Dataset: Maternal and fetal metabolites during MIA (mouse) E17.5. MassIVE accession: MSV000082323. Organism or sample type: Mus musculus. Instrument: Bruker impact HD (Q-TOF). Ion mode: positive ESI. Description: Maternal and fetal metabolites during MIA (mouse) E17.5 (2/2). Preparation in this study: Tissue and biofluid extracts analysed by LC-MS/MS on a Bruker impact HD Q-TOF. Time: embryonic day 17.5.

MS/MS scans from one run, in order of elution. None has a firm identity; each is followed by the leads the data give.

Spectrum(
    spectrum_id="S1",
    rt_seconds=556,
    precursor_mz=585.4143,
    ions={145.0488: (253, "C6H9O4+"), 147.1166: (171, "C11H15+"), 161.1340: 192, 175.1455: 255, 187.1496: 171, 189.1639: (199, "C14H21+"), 203.1762: 217, 217.1929: 490, 405.3495: 182, 423.3613: (999, "C30H47O+"), 424.3753: 205, 441.3738: (919, "C30H49O2+"), 442.3780: 176, 585.4152: (182, "C36H57O6+ precursor")}
)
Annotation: Tentative composition C36H57O6+. Confidence 0.86.

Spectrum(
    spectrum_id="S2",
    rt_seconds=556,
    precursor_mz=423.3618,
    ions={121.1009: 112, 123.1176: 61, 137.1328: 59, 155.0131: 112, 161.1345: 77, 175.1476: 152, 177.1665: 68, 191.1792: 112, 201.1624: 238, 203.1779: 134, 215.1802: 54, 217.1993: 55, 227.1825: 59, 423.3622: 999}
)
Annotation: Tentative composition C30H47O+.

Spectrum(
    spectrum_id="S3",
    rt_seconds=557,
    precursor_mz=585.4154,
    ions={119.0857: (170, "C9H11+"), 121.1010: (155, "C9H13+"), 145.0504: (256, "C6H9O4+"), 161.1329: (254, "C12H17+"), 175.1467: 256, 177.1650: 142, 201.1664: 145, 203.1794: (176, "C15H23+"), 217.1956: (177, "C16H25+"), 243.2107: (169, "C18H27+"), 405.3497: (191, "C30H45+"), 423.3604: (531, "C30H47O+"), 441.3726: (999, "C30H49O2+"), 442.3742: 216}
)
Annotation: Tentative composition C36H57O6+. Confidence 0.86.

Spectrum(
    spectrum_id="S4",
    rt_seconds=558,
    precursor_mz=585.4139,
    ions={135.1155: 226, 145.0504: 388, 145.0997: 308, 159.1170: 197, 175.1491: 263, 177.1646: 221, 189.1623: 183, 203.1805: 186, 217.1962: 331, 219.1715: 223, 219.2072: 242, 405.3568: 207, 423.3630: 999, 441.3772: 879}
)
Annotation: By mass alone: 159.1170 C12H15+, 145.0504 C7H5N4+. No confident formula. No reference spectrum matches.

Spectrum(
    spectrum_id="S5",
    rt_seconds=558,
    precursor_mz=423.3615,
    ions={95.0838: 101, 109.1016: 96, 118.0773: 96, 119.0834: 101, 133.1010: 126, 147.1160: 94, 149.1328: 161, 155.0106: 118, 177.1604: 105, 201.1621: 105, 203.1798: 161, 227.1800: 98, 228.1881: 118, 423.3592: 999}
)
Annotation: The ion is C30H47O+.

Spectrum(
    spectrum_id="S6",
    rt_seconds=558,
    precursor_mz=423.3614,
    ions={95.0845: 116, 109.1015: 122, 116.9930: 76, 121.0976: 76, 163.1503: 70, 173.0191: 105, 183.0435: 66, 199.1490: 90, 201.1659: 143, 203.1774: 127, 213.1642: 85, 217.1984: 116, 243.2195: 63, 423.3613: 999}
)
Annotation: The ion is C30H47O+. This scan alone may not settle the call.

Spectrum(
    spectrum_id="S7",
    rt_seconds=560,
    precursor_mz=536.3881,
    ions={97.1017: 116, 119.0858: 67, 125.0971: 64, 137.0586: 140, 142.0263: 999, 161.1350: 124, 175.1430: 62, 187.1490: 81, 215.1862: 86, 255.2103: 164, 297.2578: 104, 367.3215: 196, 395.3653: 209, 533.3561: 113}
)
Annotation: By mass alone: 119.0858 C9H11+, 97.1017 C7H13+. No confident formula. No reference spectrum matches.

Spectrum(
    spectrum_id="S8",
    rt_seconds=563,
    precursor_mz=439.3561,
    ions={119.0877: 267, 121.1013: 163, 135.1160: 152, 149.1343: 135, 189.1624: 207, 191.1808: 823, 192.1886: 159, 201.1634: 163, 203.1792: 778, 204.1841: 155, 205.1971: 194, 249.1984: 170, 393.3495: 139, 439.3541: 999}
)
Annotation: The ion is C30H47O2+.

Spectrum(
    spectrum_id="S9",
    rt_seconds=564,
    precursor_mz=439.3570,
    ions={119.0848: (100, "C9H11+"), 121.1002: (81, "C9H13+"), 123.1169: (65, "C9H15+"), 147.1151: 148, 149.1306: 72, 163.1469: 60, 189.1636: (207, "C14H21+"), 191.1798: (366, "C14H23+"), 203.1785: (484, "C15H23+"), 204.1817: 100, 205.1941: (106, "C15H25+"), 217.1945: (76, "C16H25+"), 249.1870: 254, 439.3587: 999}
)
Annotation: The ion is C30H47O2+. This scan alone may not settle the call. Confidence 0.96.

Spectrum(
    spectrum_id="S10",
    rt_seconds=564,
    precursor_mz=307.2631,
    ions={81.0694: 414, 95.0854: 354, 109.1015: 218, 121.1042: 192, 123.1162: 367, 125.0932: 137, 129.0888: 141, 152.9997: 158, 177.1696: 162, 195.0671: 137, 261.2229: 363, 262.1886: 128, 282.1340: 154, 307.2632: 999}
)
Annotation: The ion is C20H35O2+.

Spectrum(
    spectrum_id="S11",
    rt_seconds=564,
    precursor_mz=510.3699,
    ions={91.0542: (57, "C7H7+"), 97.1023: 39, 119.0870: 106, 123.1198: 47, 141.0219: 40, 142.0264: (999, "C2H9NO4P+"), 147.1165: (97, "C11H15+"), 159.1164: (47, "C12H15+"), 188.0779: 48, 342.1199: 64, 369.3506: (303, "C27H45+"), 370.3479: 63, 465.3478: (63, "C28H50O3P+ loss of CH3NO"), 508.2555: 42}
)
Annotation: [M+H]+ of C29H52NO4P; probably CC(C)CCCC(C)C1CCC2C3CC=C4CC(OP(=O)(O)OCCN)CCC4(C)C3CCC12C or a near isomer. Class: Steroids and steroid derivatives. Confidence 0.75.
Chance of each structure for C29H52NO4P [M+H]+: 0.43 CC(C)CCCC(C)C1CCC2C3CC=C4CC(OP(=O)(O)OCCN)CCC4(C)C3CCC12C | 0.57 other

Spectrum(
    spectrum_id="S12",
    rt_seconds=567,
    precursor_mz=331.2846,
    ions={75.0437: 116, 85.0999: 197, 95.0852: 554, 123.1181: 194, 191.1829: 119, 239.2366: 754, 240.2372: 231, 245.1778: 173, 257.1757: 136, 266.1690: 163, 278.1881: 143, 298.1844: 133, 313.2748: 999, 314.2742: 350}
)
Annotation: The ion is C19H39O4+.

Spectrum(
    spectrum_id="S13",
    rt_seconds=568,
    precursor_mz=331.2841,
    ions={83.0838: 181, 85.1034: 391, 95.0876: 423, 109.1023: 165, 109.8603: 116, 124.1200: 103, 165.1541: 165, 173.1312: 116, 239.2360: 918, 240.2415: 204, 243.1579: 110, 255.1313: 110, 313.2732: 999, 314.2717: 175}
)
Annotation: The ion is C19H39O4+. Much of the strong signal is not assigned to this ion.

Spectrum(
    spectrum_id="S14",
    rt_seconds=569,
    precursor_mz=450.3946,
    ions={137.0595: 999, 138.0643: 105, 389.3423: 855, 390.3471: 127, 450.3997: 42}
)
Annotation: Tentative formulas, best first: C28H52NO3+ (62% of fragment height). The first would be C28H51NO3 as [M+H]+. Assuming C28H52NO3+: assigned ions: 389.3423 C26H45O2+, 137.0595 C8H9O2+. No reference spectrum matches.

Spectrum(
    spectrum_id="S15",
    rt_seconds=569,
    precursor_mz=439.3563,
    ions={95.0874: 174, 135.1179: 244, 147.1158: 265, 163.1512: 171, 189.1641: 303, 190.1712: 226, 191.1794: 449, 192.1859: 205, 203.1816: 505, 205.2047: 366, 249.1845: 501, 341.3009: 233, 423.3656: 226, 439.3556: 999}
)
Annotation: The ion is C30H47O2+.

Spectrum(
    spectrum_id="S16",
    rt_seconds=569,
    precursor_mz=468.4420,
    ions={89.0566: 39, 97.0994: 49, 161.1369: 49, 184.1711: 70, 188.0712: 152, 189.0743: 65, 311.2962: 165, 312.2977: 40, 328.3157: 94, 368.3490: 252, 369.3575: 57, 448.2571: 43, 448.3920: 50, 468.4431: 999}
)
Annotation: The ion is C29H58NO3+. This scan alone may not settle the call.

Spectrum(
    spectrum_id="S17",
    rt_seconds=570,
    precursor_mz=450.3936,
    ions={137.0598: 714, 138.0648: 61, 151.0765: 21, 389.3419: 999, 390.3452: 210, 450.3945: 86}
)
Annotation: Tentative formulas, best first: C28H52NO3+ (50% of fragment height). The first would be C28H51NO3 as [M+H]+. Assuming C28H52NO3+: fragment formulas: 389.3419 C26H45O2+, 137.0598 C8H9O2+. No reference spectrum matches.

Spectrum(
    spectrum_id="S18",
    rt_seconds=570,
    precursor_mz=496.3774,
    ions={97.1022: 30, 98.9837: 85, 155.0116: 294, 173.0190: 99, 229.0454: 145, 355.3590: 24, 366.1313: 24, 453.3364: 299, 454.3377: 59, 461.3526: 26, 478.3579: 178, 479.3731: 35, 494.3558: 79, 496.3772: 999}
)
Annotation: Tentative composition C25H55NO6P+. This scan alone may not settle the call.

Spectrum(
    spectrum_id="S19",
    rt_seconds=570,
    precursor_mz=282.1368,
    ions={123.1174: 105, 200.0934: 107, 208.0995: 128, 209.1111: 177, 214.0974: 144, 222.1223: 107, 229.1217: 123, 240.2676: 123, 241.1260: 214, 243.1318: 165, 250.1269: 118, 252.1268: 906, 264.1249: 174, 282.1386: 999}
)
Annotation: Losses from the precursor: CH2O to 252.1268. No confident formula. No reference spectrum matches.

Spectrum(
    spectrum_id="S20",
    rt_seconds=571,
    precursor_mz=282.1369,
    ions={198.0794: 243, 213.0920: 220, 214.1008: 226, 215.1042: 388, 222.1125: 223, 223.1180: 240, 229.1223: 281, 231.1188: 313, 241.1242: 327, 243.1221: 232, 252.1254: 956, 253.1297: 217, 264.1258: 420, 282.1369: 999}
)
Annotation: Losses from the precursor: H2O to 264.1258, CH2O to 252.1254. No confident formula. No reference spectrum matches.

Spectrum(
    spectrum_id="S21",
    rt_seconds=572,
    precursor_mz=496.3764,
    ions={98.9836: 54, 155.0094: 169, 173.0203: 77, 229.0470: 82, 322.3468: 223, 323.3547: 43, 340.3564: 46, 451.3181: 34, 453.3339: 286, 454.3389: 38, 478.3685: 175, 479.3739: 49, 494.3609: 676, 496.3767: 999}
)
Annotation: The ion is C25H55NO6P+.

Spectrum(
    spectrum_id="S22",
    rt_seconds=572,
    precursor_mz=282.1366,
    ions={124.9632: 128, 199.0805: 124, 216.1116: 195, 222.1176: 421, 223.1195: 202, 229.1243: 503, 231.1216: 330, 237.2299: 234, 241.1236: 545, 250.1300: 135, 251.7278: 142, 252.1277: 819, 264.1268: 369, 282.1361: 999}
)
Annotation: Losses from the precursor: H2O to 264.1268. No confident formula. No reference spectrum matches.

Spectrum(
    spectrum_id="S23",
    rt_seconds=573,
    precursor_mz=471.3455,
    ions={111.0437: (46, "C6H7O2+"), 123.0440: (280, "C7H7O2+"), 124.0508: 26, 137.0603: (31, "C8H9O2+"), 177.0561: 23, 311.2939: (32, "C20H39O2+"), 361.3120: 30, 368.3478: 44, 468.4280: 80, 469.2737: 19, 469.3246: 33, 469.3561: 29, 469.4587: 24, 471.3453: (999, "C30H47O4+ precursor")}
)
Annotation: Ion C30H47O4+, likely [M+H]+ of C30H46O4; structure open. This scan alone may not settle the call. Confidence 0.73.

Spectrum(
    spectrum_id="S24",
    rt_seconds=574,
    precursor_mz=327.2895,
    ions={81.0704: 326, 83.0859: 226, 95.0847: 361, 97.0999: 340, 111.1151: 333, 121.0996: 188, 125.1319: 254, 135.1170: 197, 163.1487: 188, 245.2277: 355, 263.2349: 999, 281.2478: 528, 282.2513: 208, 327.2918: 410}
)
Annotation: Tentative composition C20H39O3+. This scan alone may not settle the call.

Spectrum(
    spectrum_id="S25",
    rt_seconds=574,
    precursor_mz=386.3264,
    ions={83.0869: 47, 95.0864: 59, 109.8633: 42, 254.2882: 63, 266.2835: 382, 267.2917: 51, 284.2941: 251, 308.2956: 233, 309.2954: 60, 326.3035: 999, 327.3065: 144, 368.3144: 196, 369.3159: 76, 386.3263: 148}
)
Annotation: The ion is C22H44NO4+.

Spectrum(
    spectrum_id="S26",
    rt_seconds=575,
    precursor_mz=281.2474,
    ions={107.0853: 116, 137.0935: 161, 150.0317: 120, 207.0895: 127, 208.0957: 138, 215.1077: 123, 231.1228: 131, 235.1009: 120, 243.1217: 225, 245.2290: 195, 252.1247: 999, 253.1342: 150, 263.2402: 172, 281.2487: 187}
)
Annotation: Tentative composition C18H33O2+. Much of the strong signal is not assigned to this ion.

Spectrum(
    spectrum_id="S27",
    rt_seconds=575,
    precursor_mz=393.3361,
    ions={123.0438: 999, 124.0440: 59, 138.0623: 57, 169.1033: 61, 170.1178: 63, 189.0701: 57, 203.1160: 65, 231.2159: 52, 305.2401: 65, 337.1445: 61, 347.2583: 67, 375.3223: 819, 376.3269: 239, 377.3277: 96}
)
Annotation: By mass alone: 170.1178 C9H16NO2+, 123.0438 C7H7O2+. No confident formula. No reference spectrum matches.

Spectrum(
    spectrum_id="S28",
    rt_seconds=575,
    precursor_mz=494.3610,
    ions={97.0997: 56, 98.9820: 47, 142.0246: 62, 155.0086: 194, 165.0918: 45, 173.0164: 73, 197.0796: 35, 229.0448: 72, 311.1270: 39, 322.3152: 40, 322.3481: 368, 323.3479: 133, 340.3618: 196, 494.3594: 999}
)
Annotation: The ion is C25H53NO6P+.

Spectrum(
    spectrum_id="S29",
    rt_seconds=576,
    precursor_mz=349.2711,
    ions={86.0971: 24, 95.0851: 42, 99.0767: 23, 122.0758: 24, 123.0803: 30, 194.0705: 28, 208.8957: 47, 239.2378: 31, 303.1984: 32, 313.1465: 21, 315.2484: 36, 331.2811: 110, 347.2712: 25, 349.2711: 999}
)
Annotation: By mass alone: 123.0803 C8H11O+, 95.0851 C7H11+. No confident formula. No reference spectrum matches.
